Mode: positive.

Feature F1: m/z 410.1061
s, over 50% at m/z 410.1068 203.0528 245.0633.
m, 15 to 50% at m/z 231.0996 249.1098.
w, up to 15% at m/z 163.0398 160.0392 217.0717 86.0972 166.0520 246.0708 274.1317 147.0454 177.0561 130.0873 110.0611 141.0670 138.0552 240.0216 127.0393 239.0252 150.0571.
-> C16H21NNaO10+; most likely C16H21NO10 as [M+Na]+. No structure assigned. This scan alone may not settle the call. (p = 0.81). Observed at 1.8 min.
Ranked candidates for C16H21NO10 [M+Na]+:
  34% COc1ccc2c(c1OC)OC(OC1OC(CO)C(O)C(O)C1O)C(=O)N2
  3% CON1C(=O)C(OC2OC(CO)C(O)C(O)C2O)Oc2cc(CO)ccc21
  63% not listed
Peaks:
  410.1068 precursor
  249.1098 C12H18NaO4+ loss of C4H3NO6
  245.0633 C8H14NaO7+ loss of C8H7NO3
  231.0996 C12H16NaO3+ loss of C4H5NO7
  217.0717 C9H13O6+ loss of C7H8NNaO4
  203.0528 C6H12NaO6+
  163.0398 C9H7O3+
  160.0392 C9H6NO2+
  86.0972 C5H12N+

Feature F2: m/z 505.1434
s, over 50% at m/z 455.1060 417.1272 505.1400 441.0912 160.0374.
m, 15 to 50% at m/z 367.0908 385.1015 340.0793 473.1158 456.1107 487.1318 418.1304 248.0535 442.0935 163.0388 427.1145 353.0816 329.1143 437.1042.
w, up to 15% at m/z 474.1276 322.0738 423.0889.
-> Neutral losses: H2O to 487.1318, CH4O to 473.1158. No confident formula. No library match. Observed at 1.8 min.

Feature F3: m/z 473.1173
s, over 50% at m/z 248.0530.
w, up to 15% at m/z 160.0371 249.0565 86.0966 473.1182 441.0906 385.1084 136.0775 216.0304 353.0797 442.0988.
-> Best ion formula, uncertain: C20H22N2NaO10+. (p = 0.57). Observed at 1.8 min.
Peaks:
  473.1182 precursor
  441.0906 C19H18N2NaO9+ loss of CH4O
  248.0530 C10H11NNaO5+
  160.0371 C7H7NNaO2+
  86.0966 C5H12N+

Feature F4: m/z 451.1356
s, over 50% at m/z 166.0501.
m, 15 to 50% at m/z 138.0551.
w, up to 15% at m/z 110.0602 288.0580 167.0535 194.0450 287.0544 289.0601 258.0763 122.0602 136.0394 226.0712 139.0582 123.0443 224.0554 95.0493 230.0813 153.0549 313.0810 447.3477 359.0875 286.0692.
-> Best ion formula, uncertain: C20H23N2O10+. (p = 0.72). Observed at 1.8 min.
Ranked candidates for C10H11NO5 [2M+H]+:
  30% HDMBOA, COc1ccc2c(c1)OC(O)C(=O)N2OC
  14% 4-hydroxy-2,7-dimethoxy-1,4-benzoxazin-3-one, COc1ccc2c(c1)OC(OC)C(=O)N2O
  56% not listed
Peaks:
  288.0580 C10H12N2O8+•
  287.0544 C15H11O6+ loss of C5H12N2O4
  258.0763 C14H12NO4+ loss of C6H11NO6
  226.0712 C10H12NO5+
  194.0450 C9H8NO4+
  166.0501 C8H8NO3+
  138.0551 C7H8NO2+
  136.0394 C7H6NO2+
  122.0602 C7H8NO+
  110.0602 C6H8NO+

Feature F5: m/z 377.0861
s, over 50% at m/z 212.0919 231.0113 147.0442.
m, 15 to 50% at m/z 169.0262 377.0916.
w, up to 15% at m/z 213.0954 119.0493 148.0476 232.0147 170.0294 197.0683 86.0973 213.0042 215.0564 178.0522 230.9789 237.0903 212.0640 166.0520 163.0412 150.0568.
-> Best ion formula, uncertain: C16H18NaO9+. (p = 0.69). Observed at 1.9 min.
Peaks:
  231.0113 C6H8NaO8+ loss of C10H10O
  169.0262 C9H6NaO2+
  147.0442 C9H7O2+
  119.0493 C8H7O+

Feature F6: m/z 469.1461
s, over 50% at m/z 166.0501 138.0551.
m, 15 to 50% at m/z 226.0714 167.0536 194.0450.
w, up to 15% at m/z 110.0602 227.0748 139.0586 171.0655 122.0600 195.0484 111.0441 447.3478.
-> Best ion formula, uncertain: C20H25N2O11+. This ion alone may not settle the call. (p = 0.61). Observed at 1.9 min.
Peaks:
  226.0714 C10H12NO5+
  194.0450 C9H8NO4+
  171.0655 C8H11O4+
  166.0501 C8H8NO3+
  138.0551 C7H8NO2+
  110.0602 C6H8NO+

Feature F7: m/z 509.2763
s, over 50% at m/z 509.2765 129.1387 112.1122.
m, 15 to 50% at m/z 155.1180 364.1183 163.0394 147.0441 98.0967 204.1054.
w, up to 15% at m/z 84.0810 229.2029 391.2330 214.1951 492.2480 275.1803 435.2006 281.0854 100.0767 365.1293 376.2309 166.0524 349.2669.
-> C28H37N4O5+; most likely C28H36N4O5 as [M+H]+. No structure assigned. (p = 0.76). Observed at 1.9 min.
Peaks:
  509.2765 precursor
  492.2480 C28H34N3O5+ loss of NH3
  391.2330 C20H31N4O4+ loss of C8H6O
  364.1183 C21H18NO5+ loss of C7H19N3
  275.1803 C21H23+
  229.2029 C11H25N4O+
  166.0524 C11H6N2+•
  163.0394 C9H7O3+
  155.1180 C8H15N2O+
  147.0441 C9H7O2+
  129.1387 C7H17N2+
  112.1122 C7H14N+
  100.0767 C5H10NO+
  98.0967 C6H12N+
  84.0810 C5H10N+

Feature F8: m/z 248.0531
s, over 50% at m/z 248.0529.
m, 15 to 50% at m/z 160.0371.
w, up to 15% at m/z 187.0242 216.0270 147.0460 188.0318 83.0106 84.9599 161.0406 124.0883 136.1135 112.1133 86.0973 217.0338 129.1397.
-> Best ion formula, uncertain: C10H11NNaO5+. (p = 0.65). Observed at 1.9 min.
Peaks:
  248.0529 precursor
  216.0270 C9H7NNaO4+ loss of CH4O
  188.0318 C8H7NNaO3+ loss of C2H4O2
  187.0242 C8H6NNaO3+•
  160.0371 C7H7NNaO2+ loss of C3H4O3
  83.0106 C2H4NaO2+ loss of C8H7NO3

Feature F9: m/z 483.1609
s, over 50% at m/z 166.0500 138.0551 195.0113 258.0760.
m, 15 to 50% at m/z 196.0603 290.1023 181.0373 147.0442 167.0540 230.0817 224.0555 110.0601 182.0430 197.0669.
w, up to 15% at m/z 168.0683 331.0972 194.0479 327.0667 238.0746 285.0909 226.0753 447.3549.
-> Reads as calcium adduct ion (CaC15H31N4O11+). (p = 0.51). Observed at 1.9 min.

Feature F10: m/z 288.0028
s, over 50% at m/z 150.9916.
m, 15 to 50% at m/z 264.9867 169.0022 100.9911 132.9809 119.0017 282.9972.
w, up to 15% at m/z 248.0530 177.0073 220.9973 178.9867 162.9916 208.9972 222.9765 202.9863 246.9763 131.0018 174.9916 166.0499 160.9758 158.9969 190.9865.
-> Reads as calcium adduct ion (CaC9H9N2O5Na+). (p = 0.73). Observed at 1.9 min.

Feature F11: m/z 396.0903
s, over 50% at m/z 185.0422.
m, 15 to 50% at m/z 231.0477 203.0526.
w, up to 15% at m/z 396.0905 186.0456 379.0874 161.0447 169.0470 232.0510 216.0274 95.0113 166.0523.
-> Likely DIMBOA + O-Hex, COc1ccc2c(c1)OC(OC1OC(CO)C(O)C(O)C1O)C(=O)N2O or a close isomer (C15H19NO10, [M+Na]+). (p = 0.86). Observed at 2.0 min.
Ranked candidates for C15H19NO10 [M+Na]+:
  86% DIMBOA + O-Hex, COc1ccc2c(c1)OC(OC1OC(CO)C(O)C(O)C1O)C(=O)N2O
  14% not listed
Peaks:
  396.0905 precursor
  231.0477 C7H12NaO7+ loss of C8H7NO3
  203.0526 C6H12NaO6+ loss of C9H7NO4
  185.0422 C6H10NaO5+

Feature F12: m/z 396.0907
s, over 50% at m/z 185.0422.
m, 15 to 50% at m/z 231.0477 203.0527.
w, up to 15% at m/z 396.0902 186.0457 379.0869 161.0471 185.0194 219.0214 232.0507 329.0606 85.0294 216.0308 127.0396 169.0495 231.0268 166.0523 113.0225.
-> Likely DIMBOA + O-Hex, COc1ccc2c(c1)OC(OC1OC(CO)C(O)C(O)C1O)C(=O)N2O or a close isomer (C15H19NO10, [M+Na]+). (p = 0.84). Observed at 2.1 min.
Ranked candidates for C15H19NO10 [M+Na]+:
  84% DIMBOA + O-Hex, COc1ccc2c(c1)OC(OC1OC(CO)C(O)C(O)C1O)C(=O)N2O
  16% not listed
Peaks:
  396.0902 precursor
  231.0477 C7H12NaO7+ loss of C8H7NO3
  203.0527 C6H12NaO6+ loss of C9H7NO4
  185.0422 C6H10NaO5+

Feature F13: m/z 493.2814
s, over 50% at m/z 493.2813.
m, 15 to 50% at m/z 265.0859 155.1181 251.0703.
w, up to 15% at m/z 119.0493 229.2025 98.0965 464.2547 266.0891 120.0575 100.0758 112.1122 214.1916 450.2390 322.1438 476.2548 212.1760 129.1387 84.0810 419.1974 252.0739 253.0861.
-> [M+H]+ of C28H36N4O4; a weak lead is O=C1CC2NCCCNCCCCN(CCCN1)C(=O)C1c3c(cccc32)OC1c1ccc(O)cc1 or something close to it. (p = 0.51). Observed at 2.1 min.
Ranked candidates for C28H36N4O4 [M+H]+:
  27% O=C1C2c3cc(ccc3OC2c2ccc(O)cc2)C2CC(O)=NCCCN1CCCCNCCCN2
  15% O=C1CC2NCCCNCCCCN(CCCN1)C(=O)C=Cc1ccc(O)c(c1)Oc1ccc2cc1
  14% O=C1CC2NCCCNCCCCN(CCCN1)C(=O)C1c3c(cccc32)OC1c1ccc(O)cc1
  44% not listed
Peaks:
  493.2813 precursor
  476.2548 C28H34N3O4+ loss of NH3
  464.2547 C27H34N3O4+ loss of CH3N
  450.2390 C26H32N3O4+ loss of C2H5N
  419.1974 C25H27N2O4+ loss of C3H10N2
  322.1438 C20H20NO3+ loss of C8H17N3O
  265.0859 C17H13O3+
  253.0861 C16H13O3+
  251.0703 C16H11O3+
  229.2025 C11H25N4O+
  214.1916 C11H24N3O+
  212.1760 C11H22N3O+
  155.1181 C8H15N2O+
  129.1387 C7H17N2+
  120.0575 C8H8O+•
  119.0493 C8H7O+
  112.1122 C7H14N+
  100.0758 C5H10NO+
  98.0965 C6H12N+
  84.0810 C5H10N+

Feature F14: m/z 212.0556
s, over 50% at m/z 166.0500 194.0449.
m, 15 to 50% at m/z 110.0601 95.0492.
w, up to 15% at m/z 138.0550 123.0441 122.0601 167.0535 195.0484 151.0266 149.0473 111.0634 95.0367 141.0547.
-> Likely DIMBOA, COc1ccc2c(c1)OC(O)C(=O)N2O (C9H9NO5, [M+H]+). Likely class: Benzoxazines. (p = 0.80). Observed at 2.1 min.
Ranked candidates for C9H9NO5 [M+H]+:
  80% DIMBOA, COc1ccc2c(c1)OC(O)C(=O)N2O
  20% not listed
Peaks:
  194.0449 C9H8NO4+ loss of H2O
  166.0500 C8H8NO3+ loss of CH2O2
  138.0550 C7H8NO2+ loss of C2H2O3
  123.0441 C7H7O2+ loss of C2H3NO3
  122.0601 C7H8NO+ loss of C2H2O4
  110.0601 C6H8NO+ loss of C3H2O4
  95.0492 C6H7O+ loss of C3H3NO4

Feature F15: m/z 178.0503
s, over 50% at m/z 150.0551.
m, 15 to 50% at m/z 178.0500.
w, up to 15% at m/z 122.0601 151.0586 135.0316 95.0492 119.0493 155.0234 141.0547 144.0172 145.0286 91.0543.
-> C9H8NO3+; most likely C9H7NO3 as [M+H]+. No structure assigned. (p = 0.82). Observed at 2.1 min.
Ranked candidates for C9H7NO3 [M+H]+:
  18% 5-Methoxyisatin, COc1ccc2c(c1)C(=O)C(=O)N2
  82% not listed
Peaks:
  178.0500 precursor
  150.0551 C8H8NO2+ loss of CO
  122.0601 C7H8NO+ loss of C2O2
  119.0493 C8H7O+ loss of CHNO2
  95.0492 C6H7O+ loss of C3HNO2

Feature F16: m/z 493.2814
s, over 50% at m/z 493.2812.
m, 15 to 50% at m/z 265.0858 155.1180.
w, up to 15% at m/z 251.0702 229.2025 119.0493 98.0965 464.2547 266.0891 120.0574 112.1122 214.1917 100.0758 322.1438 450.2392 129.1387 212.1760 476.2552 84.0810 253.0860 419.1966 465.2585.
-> [M+H]+ of C28H36N4O4; a weak lead is O=C1C2c3cc(ccc3OC2c2ccc(O)cc2)C2CC(O)=NCCCN1CCCCNCCCN2 or something close to it. Likely class: 2-arylbenzofuran flavonoids. (p = 0.52). Observed at 2.2 min.
Ranked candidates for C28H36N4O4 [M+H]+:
  35% O=C1C2c3cc(ccc3OC2c2ccc(O)cc2)C2CC(O)=NCCCN1CCCCNCCCN2
  12% O=C1CC2NCCCNCCCCN(CCCN1)C(=O)C=Cc1ccc(O)c(c1)Oc1ccc2cc1
  11% O=C1CC2NCCCNCCCCN(CCCN1)C(=O)C1c3c(cccc32)OC1c1ccc(O)cc1
  6% O=C1CC2NCCCCNCCCN(CCCN1)C(=O)C1c3cc2ccc3OC1c1ccc(O)cc1
  36% not listed
Peaks:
  493.2812 precursor
  476.2552 C28H34N3O4+ loss of NH3
  464.2547 C27H34N3O4+ loss of CH3N
  450.2392 C26H32N3O4+ loss of C2H5N
  419.1966 C25H27N2O4+ loss of C3H10N2
  322.1438 C20H20NO3+ loss of C8H17N3O
  265.0858 C17H13O3+
  253.0860 C16H13O3+
  251.0702 C16H11O3+
  229.2025 C11H25N4O+
  214.1917 C11H24N3O+
  212.1760 C11H22N3O+
  155.1180 C8H15N2O+
  129.1387 C7H17N2+
  120.0574 C8H8O+•
  119.0493 C8H7O+
  112.1122 C7H14N+
  100.0758 C5H10NO+
  98.0965 C6H12N+
  84.0810 C5H10N+

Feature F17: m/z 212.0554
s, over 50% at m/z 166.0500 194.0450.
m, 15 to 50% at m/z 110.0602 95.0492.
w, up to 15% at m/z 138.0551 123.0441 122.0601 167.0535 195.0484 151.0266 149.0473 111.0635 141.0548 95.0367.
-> Likely DIMBOA, COc1ccc2c(c1)OC(O)C(=O)N2O (C9H9NO5, [M+H]+). Likely class: Benzoxazines. (p = 0.80). Observed at 2.2 min.
Ranked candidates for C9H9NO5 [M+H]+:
  80% DIMBOA, COc1ccc2c(c1)OC(O)C(=O)N2O
  20% not listed
Peaks:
  194.0450 C9H8NO4+ loss of H2O
  166.0500 C8H8NO3+ loss of CH2O2
  138.0551 C7H8NO2+ loss of C2H2O3
  123.0441 C7H7O2+ loss of C2H3NO3
  122.0601 C7H8NO+ loss of C2H2O4
  110.0602 C6H8NO+ loss of C3H2O4
  95.0492 C6H7O+ loss of C3H3NO4

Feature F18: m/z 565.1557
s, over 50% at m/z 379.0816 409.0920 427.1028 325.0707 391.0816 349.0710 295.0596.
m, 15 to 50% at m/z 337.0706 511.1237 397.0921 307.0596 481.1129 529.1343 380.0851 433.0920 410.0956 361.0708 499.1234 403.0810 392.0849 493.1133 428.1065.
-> The ion is C26H29O14+. Likely class: Flavonoids. (p = 1.00). Observed at 2.2 min.
Peaks:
  529.1343 C26H25O12+ loss of 2 H2O
  511.1237 C26H23O11+ loss of 3 H2O
  499.1234 C25H23O11+ loss of CH6O3
  493.1133 C26H21O10+ loss of H8O4
  481.1129 C25H21O10+ loss of CH8O4
  433.0920 C24H17O8+ loss of C2H12O6
  427.1028 C22H19O9+ loss of C4H10O5
  403.0810 C23H15O7+ loss of C3H14O7
  397.0921 C21H17O8+ loss of C5H12O6
  337.0706 C19H13O6+
  325.0707 C18H13O6+
  307.0596 C18H11O5+
  295.0596 C17H11O5+

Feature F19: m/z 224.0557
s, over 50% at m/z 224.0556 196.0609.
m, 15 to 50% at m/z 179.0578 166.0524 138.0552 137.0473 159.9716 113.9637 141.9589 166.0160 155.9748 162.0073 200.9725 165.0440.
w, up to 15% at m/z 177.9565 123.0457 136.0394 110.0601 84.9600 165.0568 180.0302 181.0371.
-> Best ion formula, uncertain: C10H10NO5+. Observed at 2.3 min.

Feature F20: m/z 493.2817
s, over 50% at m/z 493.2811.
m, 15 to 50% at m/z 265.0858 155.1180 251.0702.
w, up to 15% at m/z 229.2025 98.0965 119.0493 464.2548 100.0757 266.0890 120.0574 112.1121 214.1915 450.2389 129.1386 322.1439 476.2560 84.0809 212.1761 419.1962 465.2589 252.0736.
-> [M+H]+ of C28H36N4O4; a weak lead is O=C1C2c3cc(ccc3OC2c2ccc(O)cc2)C2CC(O)=NCCCN1CCCCNCCCN2 or something close to it. (p = 0.51). Observed at 2.3 min.
Ranked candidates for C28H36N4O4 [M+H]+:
  35% O=C1C2c3cc(ccc3OC2c2ccc(O)cc2)C2CC(O)=NCCCN1CCCCNCCCN2
  12% O=C1CC2NCCCNCCCCN(CCCN1)C(=O)C=Cc1ccc(O)c(c1)Oc1ccc2cc1
  11% O=C1CC2NCCCNCCCCN(CCCN1)C(=O)C1c3c(cccc32)OC1c1ccc(O)cc1
  6% O=C1CC2NCCCCNCCCN(CCCN1)C(=O)C1c3cc2ccc3OC1c1ccc(O)cc1
  36% not listed
Peaks:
  493.2811 precursor
  476.2560 C28H34N3O4+ loss of NH3
  464.2548 C27H34N3O4+ loss of CH3N
  450.2389 C26H32N3O4+ loss of C2H5N
  419.1962 C25H27N2O4+ loss of C3H10N2
  322.1439 C20H20NO3+ loss of C8H17N3O
  265.0858 C17H13O3+
  251.0702 C16H11O3+
  229.2025 C11H25N4O+
  214.1915 C11H24N3O+
  212.1761 C11H22N3O+
  155.1180 C8H15N2O+
  129.1386 C7H17N2+
  120.0574 C8H8O+•
  119.0493 C8H7O+
  112.1121 C7H14N+
  100.0757 C5H10NO+
  98.0965 C6H12N+
  84.0809 C5H10N+

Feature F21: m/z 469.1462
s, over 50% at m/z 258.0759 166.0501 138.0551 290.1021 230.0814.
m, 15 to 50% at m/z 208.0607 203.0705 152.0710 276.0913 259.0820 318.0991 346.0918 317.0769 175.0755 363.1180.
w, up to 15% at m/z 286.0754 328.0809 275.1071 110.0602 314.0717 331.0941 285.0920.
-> Candidate ion formulas, none certain: C20H25N2O11+ (96% of fragment height). The first would be C20H24N2O11 as [M+H]+. Under C20H25N2O11+: main product ions: 363.1180 C17H19N2O7+, 346.0918 C17H16NO7+, 331.0941 C16H15N2O6+, 328.0809 C17H14NO6+, 317.0769 C15H13N2O6+, 314.0717 C9H16NO11+, 290.1021 C15H16NO5+, 285.0920 C8H17N2O9+, 276.0913 C7H18NO10+, 275.1071 C19H15O2+, 258.0759 C14H12NO4+, 230.0814 C13H12NO3+, 208.0607 C10H10NO4+, 203.0705 C12H11O3+, 175.0755 C11H11O2+, 166.0501 C8H8NO3+, 152.0710 C8H10NO2+, 138.0551 C7H8NO2+, 110.0602 C6H8NO+. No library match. Observed at 2.3 min.

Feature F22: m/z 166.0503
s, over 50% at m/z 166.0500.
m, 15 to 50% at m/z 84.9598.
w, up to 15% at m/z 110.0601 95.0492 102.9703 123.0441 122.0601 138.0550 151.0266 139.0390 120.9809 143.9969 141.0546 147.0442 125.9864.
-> The ion is C8H8NO3+. Possibly formed in the source. Observed at 2.3 min.

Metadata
Organism or sample type: Zea mays
MS platform: Q-Exactive
Preparation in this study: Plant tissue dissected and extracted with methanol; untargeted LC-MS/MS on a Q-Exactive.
Extract: methanol
Material: corn plant tissue
Treatment: untreated control
Title: Corn-Bacillus Interaction V
